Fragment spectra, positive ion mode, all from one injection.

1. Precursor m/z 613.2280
153.0547 999 C8H9O3+
357.1335 537 C20H21O6+
325.1070 479 C19H17O5+
181.0498 351 C9H9O4+
110.0367 263 C6H6O2+•
339.1229 262 C20H19O5+
111.0445 258 C6H7O2+
65.0395 257 C5H5+
331.0811 252 C17H15O7+
125.0599 247 C7H9O2+
121.0289 180 C7H5O2+
167.0706 175 C9H11O3+
247.0967 156 C14H15O4+
253.0858 129 C16H13O3+
93.0341 109 C6H5O+
297.1115 93
137.0599 75 C8H9O2+
161.0597 73 C10H9O2+
307.0964 66 C19H15O4+
91.0545 61 C7H7+
239.0696 61
369.1328 60 C21H21O6+
Interpretation: Likely formula C32H36O12 ([M+H]+, ion C32H37O12+). CE 27.5.
Ranked candidates for C32H36O12 [M+H]+: COc1cc(C(=O)C(CO)Oc2c(OC)cc(C3Oc4c(OC)cc(C=CCO)cc4C3CO)cc2OC)cc(OC)c1O (in silico): 0.15 | something else: 0.85

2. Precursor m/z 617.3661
617.3655 999 C31H49N6O7+ (precursor)
333.2039 73 C16H25N6O2+
81.0708 46 C6H9+
389.2312 38
153.0185 32 C7H5O4+
105.0703 24 C8H9+
221.1534 24 C14H21O2+
303.0512 23
107.0860 22 C8H11+
119.0858 22 C9H11+
83.0861 21 C6H11+
564.5704 20
57.0343 18 C3H5O+
372.6993 18
444.8352 18
522.5443 18
67.0550 17 C5H7+
93.0707 16 C7H9+
95.0857 16 C7H11+
580.9667 16
Interpretation: Best ion formula, uncertain: C31H49N6O7+. This spectrum alone may not be enough to confirm it. CE 27.5.

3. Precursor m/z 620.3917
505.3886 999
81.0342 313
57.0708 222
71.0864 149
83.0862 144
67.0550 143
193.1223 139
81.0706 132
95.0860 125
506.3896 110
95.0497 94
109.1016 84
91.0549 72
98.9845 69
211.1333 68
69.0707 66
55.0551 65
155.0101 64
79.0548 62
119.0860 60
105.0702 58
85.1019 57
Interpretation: Low-mass fragments fit 119.0860 C9H11+, 109.1016 C8H13+, 105.0702 C8H9+, 95.0860 C7H11+, 95.0497 C6H7O+, 79.0548 C6H7+. Ranked ion formulas (unconfirmed): C31H59NO9P+, score 0.35. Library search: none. CE 27.5.

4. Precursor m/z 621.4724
81.0706 999 C6H9+
291.1956 880 C18H27O3+
313.2735 634 C19H37O3+
67.0551 541 C5H7+
57.0708 458 C4H9+
95.0863 420 C7H11+
79.0549 394 C6H7+
273.1845 393 C18H25O2+
365.2314 341
93.0705 304 C7H9+
189.1125 295 C9H17O4+
123.0810 293 C8H11O+
55.0551 288 C4H7+
603.4622 283 C37H63O6+ (H2O lost)
109.1015 279 C8H13+
71.0862 264 C5H11+
227.1281 259 C12H19O4+
83.0862 256 C6H11+
91.0548 238 C7H7+
621.4714 223 C37H65O7+ (precursor)
119.0861 215 C9H11+
97.1017 213 C7H13+
Interpretation: [M+H-H2O]+ of C37H66O8; a weak lead is CCCCCCCCCCCCCCCC(=O)OCC(CO)OC(=O)CC=CCC1C(O)CC(O)C1C=CC(O)CCCCC or something close to it. CE 27.5.
Ranked candidates for C37H66O8 [M+H-H2O]+: CCCCCCCCCCCCCCCC(=O)OCC(CO)OC(=O)CC=CCC1C(O)CC(O)C1C=CC(O)CCCCC: 0.10 | CCCCCCCCCCCCCCCC(=O)OC(CO)COC(=O)CC=CCC1C(O)CC(O)C1C=CC(O)CCCCC: 0.07 | CCCCCCCCCCCCCCCC(=O)OCC(O)COC(=O)CC=CCC1C(O)CC(O)C1C=CC(O)CCCCC: 0.06 | something else: 0.77

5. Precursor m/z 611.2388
121.0651 999 C8H9O+
311.0914 766 C18H15O5+
150.0677 537 C9H10O2+•
187.0391 507 C11H7O3+
448.1758 419 C26H26NO6+
133.0286 278 C8H5O2+
149.0598 231 C9H9O2+
93.0705 206 C7H9+
137.0599 203 C8H9O2+
103.0547 195 C8H7+
91.0547 188 C7H7+
135.0442 181 C8H7O2+
177.0549 152 C10H9O3+
611.2383 137 C35H35N2O8+ (precursor)
163.0391 129 C9H7O3+
159.0442 120 C10H7O2+
314.1389 103 C18H20NO4+
474.1549 88 C27H24NO7+
145.0285 84 C9H5O2+
164.0706 84 C9H10NO2+
293.0811 81 C18H13O4+
151.0392 77 C8H7O3+
Interpretation: [M+H]+ of C35H34N2O8; a weak lead is COc1cc(C2Oc3ccc(C=CC(=O)NCCc4ccc(O)cc4)cc3OC2C(=O)NCCc2ccc(O)cc2)ccc1O or something close to it. Likely class: Benzodioxanes. CE 27.5.
Ranked candidates for C35H34N2O8 [M+H]+: COc1cc(C2Oc3ccc(C=CC(=O)NCCc4ccc(O)cc4)cc3OC2C(=O)NCCc2ccc(O)cc2)ccc1O: 0.40 | COc1cc(O)cc(C2Oc3ccc(C=CC(=O)NCCc4ccc(O)cc4)cc3OC2C(=O)NCCc2ccc(O)cc2)c1: 0.16 | something else: 0.44

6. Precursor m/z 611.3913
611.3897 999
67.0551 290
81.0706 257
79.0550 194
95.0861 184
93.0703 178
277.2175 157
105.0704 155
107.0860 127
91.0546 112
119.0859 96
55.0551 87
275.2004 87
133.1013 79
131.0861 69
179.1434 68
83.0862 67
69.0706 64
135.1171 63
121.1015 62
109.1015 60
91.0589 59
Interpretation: Low-mass fragments fit 135.1171 C10H15+, 133.1013 C10H13+, 131.0861 C10H11+, 121.1015 C9H13+, 119.0859 C9H11+, 109.1015 C8H13+, 107.0860 C8H11+, 105.0704 C8H9+, 95.0861 C7H11+, 93.0703 C7H9+, 91.0546 C7H7+. Possible markers: 91.0546 (benzyl or tropylium). No formula scored well. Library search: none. CE 27.5.

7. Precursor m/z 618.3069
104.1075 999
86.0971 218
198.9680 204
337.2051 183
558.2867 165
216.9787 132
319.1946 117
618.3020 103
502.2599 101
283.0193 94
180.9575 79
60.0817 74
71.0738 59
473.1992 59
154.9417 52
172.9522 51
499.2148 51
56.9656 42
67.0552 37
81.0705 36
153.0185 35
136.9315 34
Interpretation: Mass differences fit C2H4O2 to 558.2867. Low-mass fragments fit 104.1075 C5H14NO+. Possible markers: 104.1075 (choline). No formula scored well. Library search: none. CE 27.5.

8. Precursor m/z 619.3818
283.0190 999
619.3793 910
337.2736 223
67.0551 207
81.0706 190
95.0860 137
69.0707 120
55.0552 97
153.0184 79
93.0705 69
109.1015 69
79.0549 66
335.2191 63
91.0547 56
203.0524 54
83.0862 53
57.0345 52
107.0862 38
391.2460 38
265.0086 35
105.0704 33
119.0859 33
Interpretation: Likely formula C33H56O9 ([M+Na]+, ion C33H56NaO9+). CE 27.5.

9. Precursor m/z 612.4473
81.0707 999 C6H9+
67.0553 938 C5H7+
179.1431 779 C12H19O+
93.0703 702 C7H9+
577.4122 662 C34H57O7+ (H2O + NH3 lost)
95.0861 658 C7H11+
91.0544 621 C7H7+
545.3873 612
277.2168 611 C18H29O2+
69.0794 564
105.0704 497 C8H9+
79.0551 487 C6H7+
107.0859 423 C8H11+
519.3671 392
71.0499 383 C4H7O+
69.0837 362
301.2013 347 C16H29O5+
121.1015 343 C9H13+
71.0863 317 C5H11+
133.1015 312 C10H13+
533.3823 299
131.0854 275 C10H11+
Interpretation: Likely formula C34H58O8 ([M+NH4]+, ion C34H62NO8+). CE 27.5.

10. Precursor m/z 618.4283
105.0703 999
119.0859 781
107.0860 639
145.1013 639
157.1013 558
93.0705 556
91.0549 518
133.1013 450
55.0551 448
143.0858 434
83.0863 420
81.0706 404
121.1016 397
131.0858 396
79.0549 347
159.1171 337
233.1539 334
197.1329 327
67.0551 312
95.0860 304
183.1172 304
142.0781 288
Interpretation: Low-mass fragments fit 159.1171 C12H15+, 157.1013 C12H13+, 145.1013 C11H13+, 143.0858 C11H11+, 133.1013 C10H13+, 131.0858 C10H11+, 121.1016 C9H13+, 119.0859 C9H11+, 107.0860 C8H11+, 105.0703 C8H9+, 95.0860 C7H11+, 93.0705 C7H9+. Ranked ion formulas (unconfirmed): C36H61NO5P+, score 0.08. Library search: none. CE 27.5.

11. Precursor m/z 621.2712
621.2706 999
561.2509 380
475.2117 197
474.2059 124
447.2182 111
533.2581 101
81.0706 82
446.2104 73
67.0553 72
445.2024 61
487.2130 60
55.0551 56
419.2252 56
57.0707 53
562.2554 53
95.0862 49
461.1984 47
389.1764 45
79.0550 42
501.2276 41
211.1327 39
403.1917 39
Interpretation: Mass differences fit C2H4O2 to 561.2509. No formula scored well. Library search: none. CE 27.5.

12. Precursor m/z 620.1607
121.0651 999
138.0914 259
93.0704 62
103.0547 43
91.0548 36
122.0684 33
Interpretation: Low-mass fragments fit 138.0914 C8H12NO+, 121.0651 C8H9O+, 93.0704 C7H9+. No formula scored well. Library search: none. CE 27.5.

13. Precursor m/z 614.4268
81.0706 999 C6H9+
79.0550 907 C6H7+
67.0551 882 C5H7+
91.0547 860 C7H7+
479.3006 831
211.1330 693 C12H19O3+
93.0705 636 C7H9+
81.0343 628 C5H5O+
149.0599 574 C9H9O2+
193.1228 562 C12H17O2+
341.1015 539
95.0862 496 C7H11+
285.1692 469 C15H25O5+
95.0497 452 C6H7O+
55.0551 424 C4H7+
83.0863 388 C6H11+
119.0858 379 C9H11+
105.0703 367 C8H9+
107.0860 335 C8H11+
83.0498 323 C5H7O+
69.0707 298 C5H9+
267.1598 276 C15H23O4+
Interpretation: Best ion formula, uncertain: C33H60NO9+. CE 27.5.

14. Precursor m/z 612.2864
235.1330 999 C14H19O3+
253.1436 790 C14H21O4+
217.1226 511 C14H17O2+
121.0651 419 C8H9O+
93.0705 271 C7H9+
147.1169 271 C11H15+
81.0706 243 C6H9+
97.0654 178 C6H9O+
175.1119 177 C12H15O+
105.0704 174 C8H9+
199.1118 165 C14H15O+
109.0652 145 C7H9O+
85.0292 140 C4H5O2+
79.0550 139 C6H7+
157.1013 138 C12H13+
165.1277 138 C11H17O+
107.0860 134 C8H11+
189.1277 127 C13H17O+
119.0858 124 C9H11+
193.1225 124 C12H17O2+
207.1382 124 C13H19O2+
171.1170 119 C13H15+
Interpretation: Best ion formula, uncertain: C26H46NO15+. CE 27.5.

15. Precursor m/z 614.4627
89.0604 999
133.0861 582
81.0706 251 C6H9+
177.1125 239
67.0551 230 C5H7+
415.2534 169
529.3887 155 C33H53O5+ (CH11NO3 lost)
93.0706 133 C7H9+
503.3730 118 C31H51O5+
79.0551 115 C6H7+
91.0547 112 C7H7+
95.0862 107 C7H11+
55.0551 77 C4H7+
107.0861 68 C8H11+
121.1016 68 C9H13+
335.2578 65 C21H35O3+
87.0446 63 C4H7O2+
71.0864 61 C5H11+
131.0858 59 C10H11+
69.0707 57 C5H9+
57.0707 55 C4H9+
71.0499 53 C4H7O+
Interpretation: Likely formula C34H60O8 ([M+NH4]+, ion C34H64NO8+). CE 27.5.

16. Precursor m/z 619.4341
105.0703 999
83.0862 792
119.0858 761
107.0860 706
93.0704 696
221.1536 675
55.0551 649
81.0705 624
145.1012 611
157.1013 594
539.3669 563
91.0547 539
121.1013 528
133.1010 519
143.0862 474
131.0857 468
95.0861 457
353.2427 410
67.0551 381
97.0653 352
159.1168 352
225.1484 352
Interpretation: Low-mass fragments fit 159.1168 C12H15+, 157.1013 C12H13+, 145.1012 C11H13+, 143.0862 C11H11+, 133.1010 C10H13+, 131.0857 C10H11+, 121.1013 C9H13+, 119.0858 C9H11+, 107.0860 C8H11+, 105.0703 C8H9+, 97.0653 C6H9O+, 95.0861 C7H11+, 93.0704 C7H9+, 91.0547 C7H7+. Possible markers: 91.0547 (benzyl or tropylium). No formula scored well. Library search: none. CE 27.5.

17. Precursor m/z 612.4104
95.0497 999 C6H7O+
275.2005 843 C18H27O2+
211.1328 748 C12H19O3+
67.0551 698 C5H7+
81.0706 685 C6H9+
79.0549 683 C6H7+
91.0546 654 C7H7+
285.1696 643 C15H25O5+
223.1329 618 C13H19O3+
81.0342 610 C5H5O+
55.0551 605 C4H7+
93.0704 574 C7H9+
105.0703 564 C8H9+
83.0862 513 C6H11+
193.1226 491 C12H17O2+
577.3736 457 C33H53O8+ (H2O + NH3 lost)
119.0857 443 C9H11+
367.2485 394 C21H35O5+
95.0861 380 C7H11+
107.0860 376 C8H11+
293.2113 376 C18H29O3+
149.0962 372 C10H13O+
Interpretation: Best ion formula, uncertain: C33H58NO9+. CE 27.5.

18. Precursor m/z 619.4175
619.4189 999 C34H60NaO8+ (precursor)
153.0183 73 C7H5O4+
81.0705 60 C6H9+
267.1570 48 C13H24NaO4+
67.0552 42 C5H7+
95.0862 37 C7H11+
323.1829 36 C16H28NaO5+
93.0706 29 C7H9+
91.0550 28 C7H7+
79.0550 26 C6H7+
505.3907 26 C31H53O5+
529.3522 26
319.2248 25 C18H32NaO3+
107.0861 23 C8H11+
87.0447 22 C4H7O2+
105.0703 22 C8H9+
375.2516 19 C21H36NaO4+
109.1017 18 C8H13+
71.0498 17 C4H7O+
83.0862 16 C6H11+
55.0551 15 C4H7+
121.1017 13 C9H13+
Interpretation: Best ion formula, uncertain: C34H60NaO8+. CE 27.5.

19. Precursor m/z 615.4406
615.4408 999 C41H59O4+ (precursor)
221.1534 945 C14H21O2+
119.0858 821 C9H11+
105.0703 679 C8H9+
93.0704 568 C7H9+
133.1013 530 C10H13+
91.0548 471 C7H7+
151.0755 460 C9H11O2+
107.0859 460 C8H11+
123.0807 447 C8H11O+
145.1012 418 C11H13+
95.0860 407 C7H11+
121.1014 351 C9H13+
81.0705 332 C6H9+
131.0858 326 C10H11+
165.0910 317 C10H13O2+
157.1011 301 C12H13+
67.0550 291 C5H7+
159.1169 270 C12H15+
583.4157 244 C40H55O3+ (CH4O lost)
79.0550 240 C6H7+
109.1016 237 C8H13+
Interpretation: Best ion formula, uncertain: C41H59O4+. CE 27.5.

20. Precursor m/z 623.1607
287.0549 999 C15H11O6+
69.0343 171 C4H5O+
97.0290 113 C5H5O2+
153.0183 81 C7H5O4+
115.0393 77 C5H7O3+
449.1080 53 C21H21O11+
288.0586 48
85.0290 35
175.0604 31
121.0287 29
Interpretation: [M+H]+ of C28H30O16; a weak lead is CC(=O)OC1C(O)COC(OCC2OC(Oc3c(-c4ccc(O)cc4)oc4cc(O)cc(O)c4c3=O)C(O)C(O)C2O)C1O or something close to it. Likely class: Flavonoids. CE 27.5.

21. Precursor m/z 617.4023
617.4026 999 C34H58NaO8+ (precursor)
283.1516 172 C13H24NaO5+
81.0706 50 C6H9+
67.0552 47 C5H7+
339.1777 42 C16H28NaO6+
95.0860 34 C7H11+
79.0551 32 C6H7+
93.0706 27 C7H9+
91.0550 24 C7H7+
87.0447 19 C4H7O2+
107.0860 18 C8H11+
55.0551 17 C4H7+
105.0705 17 C8H9+
121.1017 17 C9H13+
69.0706 12 C5H9+
119.0857 12 C9H11+
131.0858 12 C10H11+
109.1015 11 C8H13+
335.2578 11 C21H35O3+
519.3683 11 C31H51O6+ (C3H7NaO2 lost)
57.0343 10 C3H5O+
57.0707 9 C4H9+
Interpretation: Likely formula C34H58O8 ([M+Na]+, ion C34H58NaO8+). CE 27.5.

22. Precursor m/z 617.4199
221.1535 999 C14H21O2+
105.0702 523 C8H9+
83.0861 486 C6H11+
165.0910 455 C10H13O2+
55.0551 452 C4H7+
119.0858 422 C9H11+
93.0703 367 C7H9+
107.0861 350 C8H11+
145.1012 345 C11H13+
617.4202 340 C40H57O5+ (precursor)
121.1015 313 C9H13+
131.0856 305 C10H11+
91.0548 291 C7H7+
95.0860 283 C7H11+
157.1010 262 C12H13+
151.0753 235 C9H11O2+
123.0811 227 C8H11O+
133.1012 223 C10H13+
81.0705 221 C6H9+
67.0549 216 C5H7+
109.1017 214 C8H13+
181.1223 208 C11H17O2+
Interpretation: Likely formula C40H56O5 ([M+H]+, ion C40H57O5+). CE 27.5.

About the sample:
Study organism: Persicaria chinensis
MS platform: Q Exactive
Title: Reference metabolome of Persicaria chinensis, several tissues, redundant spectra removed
